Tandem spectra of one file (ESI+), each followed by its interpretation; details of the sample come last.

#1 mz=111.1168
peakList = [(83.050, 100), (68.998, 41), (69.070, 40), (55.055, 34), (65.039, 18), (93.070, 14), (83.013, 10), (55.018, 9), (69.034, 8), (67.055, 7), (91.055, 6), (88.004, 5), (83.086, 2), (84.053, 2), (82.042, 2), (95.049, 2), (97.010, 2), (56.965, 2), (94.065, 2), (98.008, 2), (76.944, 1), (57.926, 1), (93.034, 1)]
Fragments: 69.070 C5H9+, 67.055 C5H7+, 55.055 C4H7+. Ion formula probably C8H15+. Eluted at 2.3 min.

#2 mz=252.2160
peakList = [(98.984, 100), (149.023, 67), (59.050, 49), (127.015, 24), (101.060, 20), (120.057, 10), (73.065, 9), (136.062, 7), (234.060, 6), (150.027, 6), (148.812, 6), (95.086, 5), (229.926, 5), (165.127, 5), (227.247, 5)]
Unassigned. Eluted at 2.3 min.

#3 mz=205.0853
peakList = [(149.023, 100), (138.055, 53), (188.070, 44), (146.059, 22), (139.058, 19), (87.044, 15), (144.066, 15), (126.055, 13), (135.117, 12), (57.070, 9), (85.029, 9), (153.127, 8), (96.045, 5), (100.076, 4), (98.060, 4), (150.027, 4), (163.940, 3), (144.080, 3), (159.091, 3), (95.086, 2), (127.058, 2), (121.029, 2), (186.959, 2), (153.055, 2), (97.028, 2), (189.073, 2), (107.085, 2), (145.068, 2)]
Ion formula probably C12H13O3+. Much of the strong signal is not assigned to this ion. Eluted at 2.4 min.

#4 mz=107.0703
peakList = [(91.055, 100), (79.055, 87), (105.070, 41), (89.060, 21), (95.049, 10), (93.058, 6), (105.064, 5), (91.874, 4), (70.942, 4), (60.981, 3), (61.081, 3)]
Composition C4H11O3+; not identified further. Much of the strong signal is not assigned to this ion. Eluted at 2.4 min.

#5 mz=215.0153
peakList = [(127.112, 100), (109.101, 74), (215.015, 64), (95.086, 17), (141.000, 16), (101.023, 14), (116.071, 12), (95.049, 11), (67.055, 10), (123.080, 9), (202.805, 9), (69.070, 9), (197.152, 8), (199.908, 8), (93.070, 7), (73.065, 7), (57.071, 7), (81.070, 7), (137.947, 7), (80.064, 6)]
Ion formula probably C6H8NaO7+. This ion alone may not settle the call. Much of the strong signal is not assigned to this ion. Eluted at 2.4 min.

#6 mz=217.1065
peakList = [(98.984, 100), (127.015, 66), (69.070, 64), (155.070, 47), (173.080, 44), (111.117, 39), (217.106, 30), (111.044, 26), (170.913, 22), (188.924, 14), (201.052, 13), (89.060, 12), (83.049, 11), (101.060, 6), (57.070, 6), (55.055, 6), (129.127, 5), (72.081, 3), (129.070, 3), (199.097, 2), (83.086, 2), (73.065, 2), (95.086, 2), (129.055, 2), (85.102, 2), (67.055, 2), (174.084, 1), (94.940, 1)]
Ion formula probably C10H17O5+. This scan alone may not settle the call. Confidence 0.78. Eluted at 2.4 min.
Chance of each structure: Lactone G (AA-DEG), O=C1CCCCC(=O)OCCOCCO1 as [M+H]+, p=0.07; bis(2-hydroxyethyl) hexanedioate, O=C(CCCCC(=O)OCCO)OCCO as [M+H-H2O]+, p=0.07; not listed, p=0.86

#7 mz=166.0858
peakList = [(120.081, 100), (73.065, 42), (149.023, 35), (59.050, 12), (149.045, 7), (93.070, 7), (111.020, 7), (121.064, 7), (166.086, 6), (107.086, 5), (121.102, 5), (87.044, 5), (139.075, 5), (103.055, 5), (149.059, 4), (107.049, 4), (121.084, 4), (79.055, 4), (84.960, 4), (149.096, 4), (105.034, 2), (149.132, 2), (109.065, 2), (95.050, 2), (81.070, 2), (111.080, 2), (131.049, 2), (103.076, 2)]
[M+H]+ of C9H11NO2, probably Phenylalanine, NC(Cc1ccccc1)C(=O)O. Confidence 0.84. Eluted at 2.4 min.
Chance of each structure for C9H11NO2 [M+H]+: Phenylalanine, NC(Cc1ccccc1)C(=O)O, p=0.84; not listed, p=0.16

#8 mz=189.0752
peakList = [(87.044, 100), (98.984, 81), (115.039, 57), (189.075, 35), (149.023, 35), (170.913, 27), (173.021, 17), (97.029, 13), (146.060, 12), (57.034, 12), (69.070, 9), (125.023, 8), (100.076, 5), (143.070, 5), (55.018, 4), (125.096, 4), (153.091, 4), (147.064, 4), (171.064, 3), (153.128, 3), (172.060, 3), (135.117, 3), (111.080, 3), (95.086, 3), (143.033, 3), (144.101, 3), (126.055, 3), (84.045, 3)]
Ion formula probably C8H13O5+. Confidence 0.56. Eluted at 2.4 min.

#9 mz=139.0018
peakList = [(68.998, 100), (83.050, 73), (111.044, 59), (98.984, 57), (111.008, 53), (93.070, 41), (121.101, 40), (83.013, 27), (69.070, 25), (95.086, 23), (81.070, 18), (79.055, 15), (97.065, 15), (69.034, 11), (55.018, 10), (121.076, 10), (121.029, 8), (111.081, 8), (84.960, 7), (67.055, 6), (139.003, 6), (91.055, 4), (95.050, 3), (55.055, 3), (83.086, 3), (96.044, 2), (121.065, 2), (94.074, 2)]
Ion formula probably C6H3O4+. This scan alone may not settle the call. Much of the strong signal is not assigned to this ion. Eluted at 2.4 min.

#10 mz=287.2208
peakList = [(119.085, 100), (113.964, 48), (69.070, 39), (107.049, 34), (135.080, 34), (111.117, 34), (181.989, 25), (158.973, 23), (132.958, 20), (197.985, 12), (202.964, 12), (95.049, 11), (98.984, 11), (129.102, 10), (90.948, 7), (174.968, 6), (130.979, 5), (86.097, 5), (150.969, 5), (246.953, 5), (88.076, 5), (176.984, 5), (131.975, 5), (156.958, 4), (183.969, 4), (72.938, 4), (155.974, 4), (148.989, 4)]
[M+H]+ of C16H30O4; a weak lead is 2,2,4-Trimethyl-1,3-pentadienol diisobutyrate, CC(C)C(=O)OCC(C)(C)C(OC(=O)C(C)C)C(C)C or something close to it. Confidence 0.52. Eluted at 2.4 min.
Chance of each structure for C16H30O4 [M+H]+: 2,2,4-Trimethyl-1,3-pentadienol diisobutyrate, CC(C)C(=O)OCC(C)(C)C(OC(=O)C(C)C)C(C)C, p=0.37; 2,4,4-trimethylpentane-1,3-diyl bis(2-methylpropanoate), CC(C)C(=O)OCC(C)C(OC(=O)C(C)C)C(C)(C)C, p=0.06; not listed, p=0.57

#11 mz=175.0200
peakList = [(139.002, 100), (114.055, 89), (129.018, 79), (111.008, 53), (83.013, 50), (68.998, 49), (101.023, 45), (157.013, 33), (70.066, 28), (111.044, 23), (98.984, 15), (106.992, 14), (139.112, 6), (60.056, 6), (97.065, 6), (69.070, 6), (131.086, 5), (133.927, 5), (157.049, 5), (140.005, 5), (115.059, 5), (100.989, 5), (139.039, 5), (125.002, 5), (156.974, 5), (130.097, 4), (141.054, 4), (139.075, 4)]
Not annotated. Eluted at 2.4 min.

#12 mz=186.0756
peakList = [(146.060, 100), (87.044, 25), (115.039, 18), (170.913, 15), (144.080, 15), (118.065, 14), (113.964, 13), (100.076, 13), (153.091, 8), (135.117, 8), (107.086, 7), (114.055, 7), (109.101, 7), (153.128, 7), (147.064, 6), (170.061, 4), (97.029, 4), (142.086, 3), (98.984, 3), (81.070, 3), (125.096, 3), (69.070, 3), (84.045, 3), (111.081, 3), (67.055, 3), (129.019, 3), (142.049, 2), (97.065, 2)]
Ion formula probably C8H12NO4+. This scan alone may not settle the call. Much of the strong signal is not assigned to this ion. Eluted at 2.5 min.

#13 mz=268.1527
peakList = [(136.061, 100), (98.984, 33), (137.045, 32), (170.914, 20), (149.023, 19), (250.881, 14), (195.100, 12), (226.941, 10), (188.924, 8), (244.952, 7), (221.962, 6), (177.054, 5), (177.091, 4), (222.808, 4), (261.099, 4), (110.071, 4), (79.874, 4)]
Ion formula probably C14H22NO4+. This scan alone may not settle the call. Much of the strong signal is not assigned to this ion. Eluted at 2.5 min.

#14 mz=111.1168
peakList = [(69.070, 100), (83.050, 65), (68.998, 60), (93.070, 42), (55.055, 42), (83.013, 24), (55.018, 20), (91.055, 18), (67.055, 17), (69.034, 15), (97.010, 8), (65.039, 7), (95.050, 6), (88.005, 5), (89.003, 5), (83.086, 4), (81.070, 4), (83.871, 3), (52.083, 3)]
Peaks explained: 83.086 C6H11+, 69.070 C5H9+, 67.055 C5H7+, 55.055 C4H7+. Ion formula probably C8H15+. Eluted at 2.5 min.

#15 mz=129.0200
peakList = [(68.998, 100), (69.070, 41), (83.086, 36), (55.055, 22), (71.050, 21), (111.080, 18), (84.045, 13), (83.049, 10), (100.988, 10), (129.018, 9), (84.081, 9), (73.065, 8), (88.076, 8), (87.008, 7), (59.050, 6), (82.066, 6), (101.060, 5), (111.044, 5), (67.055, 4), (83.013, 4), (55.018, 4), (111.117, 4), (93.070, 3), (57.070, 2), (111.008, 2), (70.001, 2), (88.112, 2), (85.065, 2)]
Composition C5H5O4+; not identified further. Much of the strong signal is not assigned to this ion. Eluted at 2.5 min.

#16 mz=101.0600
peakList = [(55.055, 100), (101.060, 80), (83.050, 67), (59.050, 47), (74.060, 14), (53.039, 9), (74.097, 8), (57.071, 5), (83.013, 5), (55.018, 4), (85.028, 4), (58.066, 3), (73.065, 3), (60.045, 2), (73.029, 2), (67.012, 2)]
Precursor loses H2O to 83.050, C2H2O to 59.050, CH2O2 to 55.055. By mass alone: 83.050 C5H7O+, 59.050 C3H7O+, 53.039 C4H5+. Eluted at 2.5 min.

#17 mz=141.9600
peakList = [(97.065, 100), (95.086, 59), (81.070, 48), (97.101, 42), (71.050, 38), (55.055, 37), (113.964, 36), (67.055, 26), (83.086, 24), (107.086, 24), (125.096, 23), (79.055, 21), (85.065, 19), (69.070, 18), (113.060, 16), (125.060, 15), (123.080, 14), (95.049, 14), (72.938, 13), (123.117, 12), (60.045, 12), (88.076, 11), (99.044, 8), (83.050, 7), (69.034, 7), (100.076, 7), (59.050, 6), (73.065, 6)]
Unassigned. Eluted at 2.5 min.

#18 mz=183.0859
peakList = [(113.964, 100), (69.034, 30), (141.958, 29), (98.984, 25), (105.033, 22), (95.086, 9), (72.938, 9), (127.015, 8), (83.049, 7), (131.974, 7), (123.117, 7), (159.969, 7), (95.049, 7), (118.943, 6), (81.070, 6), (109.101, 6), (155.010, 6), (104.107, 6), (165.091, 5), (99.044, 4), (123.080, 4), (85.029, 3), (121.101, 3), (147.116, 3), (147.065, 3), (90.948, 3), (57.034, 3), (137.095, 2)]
Composition C6H15O6+; not identified further. Much of the strong signal is not assigned to this ion. Eluted at 2.5 min.

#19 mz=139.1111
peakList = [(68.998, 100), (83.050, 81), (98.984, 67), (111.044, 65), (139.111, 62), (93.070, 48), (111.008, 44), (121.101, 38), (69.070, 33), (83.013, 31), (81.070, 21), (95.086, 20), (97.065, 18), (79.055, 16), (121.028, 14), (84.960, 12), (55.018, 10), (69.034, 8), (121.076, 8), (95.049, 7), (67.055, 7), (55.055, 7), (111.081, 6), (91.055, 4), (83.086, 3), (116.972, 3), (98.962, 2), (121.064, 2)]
Ion C9H15O+, likely [M+H]+ of C9H14O; structure open. Eluted at 2.5 min.

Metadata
Listed for the study as a whole: Bacteria, Fungi
Instrument: Q Exactive Plus
Setting: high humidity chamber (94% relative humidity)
Material: building material coupon swab
Dataset: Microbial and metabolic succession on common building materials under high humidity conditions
Keywords: metabolomics, built environment
